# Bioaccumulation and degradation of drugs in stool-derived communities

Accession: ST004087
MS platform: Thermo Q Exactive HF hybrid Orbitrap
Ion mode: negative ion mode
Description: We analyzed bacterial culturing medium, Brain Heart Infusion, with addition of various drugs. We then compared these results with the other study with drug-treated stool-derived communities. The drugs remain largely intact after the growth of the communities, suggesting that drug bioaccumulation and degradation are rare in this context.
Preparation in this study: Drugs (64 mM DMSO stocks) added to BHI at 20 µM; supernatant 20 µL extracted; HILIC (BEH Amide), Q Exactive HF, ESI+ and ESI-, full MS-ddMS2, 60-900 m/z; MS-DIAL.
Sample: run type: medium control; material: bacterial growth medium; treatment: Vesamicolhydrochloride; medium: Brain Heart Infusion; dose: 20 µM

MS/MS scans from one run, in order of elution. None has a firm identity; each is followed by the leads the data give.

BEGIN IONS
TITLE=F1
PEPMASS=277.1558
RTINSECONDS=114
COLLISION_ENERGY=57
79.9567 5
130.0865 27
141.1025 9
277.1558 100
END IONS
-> Tentatively H-Phe-Leu-OH, CC(C)CC(NC(=O)C(N)Cc1ccccc1)C(=O)O or a related isomer (C15H22N2O3, [M-H]-). Likely class: Carboxylic acids and derivatives. Confidence 0.59.
Possible structures for C15H22N2O3 [M-H]- (probability): H-Phe-Leu-OH, CC(C)CC(NC(=O)C(N)Cc1ccccc1)C(=O)O: 0.15 | Phenylalanylisoleucine, CCC(C)C(NC(=O)C(N)Cc1ccccc1)C(=O)O: 0.13 | something else: 0.72
Assigned peaks: 130.0865 C6H12NO2- | 141.1025 C7H13N2O- | 277.1558 precursor

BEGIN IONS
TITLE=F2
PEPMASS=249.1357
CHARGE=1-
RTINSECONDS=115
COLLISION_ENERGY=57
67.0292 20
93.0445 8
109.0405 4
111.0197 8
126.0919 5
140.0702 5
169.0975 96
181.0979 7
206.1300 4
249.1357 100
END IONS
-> Tentatively Cyclo(histidyl-leucyl), CC(C)CC1NC(=O)C(Cc2cnc[nH]2)NC1=O or a related isomer (C12H18N4O2, [M-H]-). Likely class: Carboxylic acids and derivatives. Confidence 0.67.
Possible structures for C12H18N4O2 [M-H]- (probability): Cyclo(histidyl-leucyl), CC(C)CC1NC(=O)C(Cc2cnc[nH]2)NC1=O: 0.67 | something else: 0.33
Assigned peaks: 67.0292 C3H3N2- | 93.0445 C5H5N2- | 111.0197 C4H3N2O2- | 126.0919 C7H12NO- | 140.0702 C7H10NO2- | 169.0975 C8H13N2O2- (loss of C4H4N2) | 181.0979 C9H13N2O2- (loss of C3H4N2) | 249.1357 precursor

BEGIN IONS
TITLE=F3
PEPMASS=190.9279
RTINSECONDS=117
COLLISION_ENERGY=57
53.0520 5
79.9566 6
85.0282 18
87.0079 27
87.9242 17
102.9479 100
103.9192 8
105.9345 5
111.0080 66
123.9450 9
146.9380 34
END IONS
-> Reads as inorganic or metal-containing ion. Confidence 0.80. The spectrum may be mixed.

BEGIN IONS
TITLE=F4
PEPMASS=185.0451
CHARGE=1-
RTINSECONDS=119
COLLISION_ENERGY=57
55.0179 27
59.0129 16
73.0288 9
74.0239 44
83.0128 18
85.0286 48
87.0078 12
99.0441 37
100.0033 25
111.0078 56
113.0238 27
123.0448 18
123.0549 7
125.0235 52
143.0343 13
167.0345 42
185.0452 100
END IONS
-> Best ion formula, uncertain: C8H9O5-. This spectrum alone may not be enough to confirm it. Confidence 0.54.
Assigned peaks: 55.0179 C3H3O- | 59.0129 C2H3O2- | 73.0288 C3H5O2- | 83.0128 C4H3O2- | 85.0286 C4H5O2- | 87.0078 C3H3O3- (loss of C5H6O2) | 99.0441 C5H7O2- (loss of C3H2O3) | 111.0078 C5H3O3- (loss of C3H6O2) | 113.0238 C5H5O3- (loss of C3H4O2) | 123.0448 C7H7O2- (loss of CH2O3) | 125.0235 C6H5O3- (loss of C2H4O2) | 143.0343 C6H7O4- (loss of C2H2O) | 167.0345 C8H7O4- (loss of H2O) | 185.0452 precursor

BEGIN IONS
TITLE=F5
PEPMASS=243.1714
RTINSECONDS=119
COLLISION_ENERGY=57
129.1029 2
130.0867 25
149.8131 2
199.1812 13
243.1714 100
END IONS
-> Ion C12H23N2O3-, likely [M-H]- of C12H24N2O3; structure open. Likely class: Carboxylic acids and derivatives. Confidence 0.99.
Possible structures for C12H24N2O3 [M-H]- (probability): Leucylleucine, CC(C)CC(N)C(=O)NC(CC(C)C)C(=O)O: 0.30 | H-Leu-Ile-OH, CCC(C)C(NC(=O)C(N)CC(C)C)C(=O)O: 0.13 | H-Ile-Leu-OH, CCC(C)C(N)C(=O)NC(CC(C)C)C(=O)O: 0.05 | Isoleucylisoleucine, CCC(C)C(N)C(=O)NC(C(=O)O)C(C)CC: 0.04 | something else: 0.48
Assigned peaks: 129.1029 C6H13N2O- | 130.0867 C6H12NO2- | 199.1812 C11H23N2O- (loss of CO2) | 243.1714 precursor

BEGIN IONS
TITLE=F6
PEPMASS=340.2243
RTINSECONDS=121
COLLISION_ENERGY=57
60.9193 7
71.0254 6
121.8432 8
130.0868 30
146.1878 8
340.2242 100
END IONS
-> Tentatively diprotin A, CCC(C)C(N)C(=O)N1CCCC1C(=O)NC(C(=O)O)C(C)CC or a related isomer (C17H31N3O4, [M-H]-). This scan alone may not settle the call. Confidence 0.55.
Possible structures for C17H31N3O4 [M-H]- (probability): diprotin A, CCC(C)C(N)C(=O)N1CCCC1C(=O)NC(C(=O)O)C(C)CC: 0.55 | Leu-Pro-Ile, CCC(C)C(NC(=O)C1CCCN1C(=O)C(N)CC(C)C)C(=O)O: 0.04 | Ile-Pro-Leu, CCC(C)C(N)C(=O)N1CCCC1C(=O)NC(CC(C)C)C(=O)O: 0.03 | CCC(C)C(N)C(=O)N1CCCC1C(=O)NC(C(=O)O)C(C)(C)C: 0.03 | something else: 0.35
Assigned peaks: 71.0254 C2H3N2O- | 130.0868 C6H12NO2- | 340.2242 precursor

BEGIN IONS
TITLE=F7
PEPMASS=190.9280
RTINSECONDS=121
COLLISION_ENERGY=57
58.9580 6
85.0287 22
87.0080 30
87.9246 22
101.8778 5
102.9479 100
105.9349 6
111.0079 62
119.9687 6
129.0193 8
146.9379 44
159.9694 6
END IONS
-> Reads as inorganic or metal-containing ion. Confidence 0.80.

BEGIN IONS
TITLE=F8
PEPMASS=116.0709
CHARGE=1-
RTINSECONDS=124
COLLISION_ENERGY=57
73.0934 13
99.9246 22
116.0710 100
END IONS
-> Composition C5H10NO2-; not identified further. This scan alone may not settle the call.

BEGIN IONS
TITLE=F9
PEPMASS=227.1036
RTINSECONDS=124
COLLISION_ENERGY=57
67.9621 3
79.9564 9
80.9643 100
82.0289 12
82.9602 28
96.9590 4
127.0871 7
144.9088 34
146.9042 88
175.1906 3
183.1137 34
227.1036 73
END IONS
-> Composition C10H15N2O4-; not identified further. Some main peaks are unassigned, so the spectrum may be mixed.

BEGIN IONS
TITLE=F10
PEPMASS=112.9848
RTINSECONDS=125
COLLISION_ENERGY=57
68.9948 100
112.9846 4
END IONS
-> [M-H]- of C2HF3O2, probably Trifluoroacetic acid, O=C(O)C(F)(F)F. Likely class: Carboxylic acids and derivatives. This scan alone may not settle the call. Confidence 0.77.
Possible structures for C2HF3O2 [M-H]- (probability): Trifluoroacetic acid, O=C(O)C(F)(F)F: 0.77 | something else: 0.23
Assigned peaks: 68.9948 CF3- (loss of CO2) | 112.9846 precursor

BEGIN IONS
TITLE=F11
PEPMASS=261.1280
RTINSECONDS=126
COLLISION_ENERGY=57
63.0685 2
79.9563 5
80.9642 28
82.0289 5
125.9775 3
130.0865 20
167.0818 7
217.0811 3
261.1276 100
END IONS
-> Best ion formula, uncertain: C11H21N2O3S-. Confidence 0.64.
Possible structures for C11H22N2O3S [M-H]- (probability): methionylisoleucine, CCC(C)C(NC(=O)C(N)CCSC)C(=O)O: 0.15 | Met-Leu, CSCCC(N)C(=O)NC(CC(C)C)C(=O)O: 0.07 | something else: 0.78
Assigned peaks: 80.9642 HO3S- | 82.0289 C4H4NO- | 130.0865 C6H12NO2- | 167.0818 C8H11N2O2- (loss of C3H10OS) | 261.1276 precursor

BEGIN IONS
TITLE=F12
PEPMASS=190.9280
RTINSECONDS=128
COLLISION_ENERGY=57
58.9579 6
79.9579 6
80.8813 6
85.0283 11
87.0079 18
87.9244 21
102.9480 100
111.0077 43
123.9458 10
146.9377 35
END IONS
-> Reads as inorganic or metal-containing ion. Confidence 0.80.

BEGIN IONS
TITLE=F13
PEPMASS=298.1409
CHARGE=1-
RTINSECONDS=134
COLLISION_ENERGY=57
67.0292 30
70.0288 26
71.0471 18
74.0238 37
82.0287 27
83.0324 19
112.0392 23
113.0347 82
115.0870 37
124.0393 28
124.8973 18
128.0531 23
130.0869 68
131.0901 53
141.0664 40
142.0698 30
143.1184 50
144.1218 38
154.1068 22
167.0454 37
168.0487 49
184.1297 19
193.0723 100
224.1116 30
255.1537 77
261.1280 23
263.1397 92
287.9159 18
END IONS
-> Best ion formula, uncertain: C13H20N3O5-. May be an in-source fragment. Confidence 0.51.
Assigned peaks: 67.0292 C3H3N2- | 70.0288 C3H4NO- | 74.0238 C2H4NO2- | 82.0287 C4H4NO- | 112.0392 C5H6NO2- | 113.0347 C4H5N2O2- | 115.0870 C5H11N2O- | 124.0393 C6H6NO2- | 130.0869 C6H12NO2- | 141.0664 C6H9N2O2- | 143.1184 C7H15N2O- | 167.0454 C7H7N2O3-

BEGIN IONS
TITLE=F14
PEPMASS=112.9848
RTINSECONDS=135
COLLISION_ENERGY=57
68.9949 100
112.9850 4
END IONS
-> Tentatively Trifluoroacetic acid, O=C(O)C(F)(F)F (C2HF3O2, [M-H]-). Confidence 0.60.
Possible structures for C2HF3O2 [M-H]- (probability): Trifluoroacetic acid, O=C(O)C(F)(F)F: 0.60 | something else: 0.40
Assigned peaks: 68.9949 CF3- (loss of CO2) | 112.9850 precursor

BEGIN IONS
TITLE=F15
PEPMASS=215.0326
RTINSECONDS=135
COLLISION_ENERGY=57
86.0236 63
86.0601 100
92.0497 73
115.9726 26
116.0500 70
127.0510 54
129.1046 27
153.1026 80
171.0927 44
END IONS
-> Best ion formula, uncertain: C10H8NaO4-. This ion alone may not settle the call. Some main peaks are unassigned, so the spectrum may be mixed.
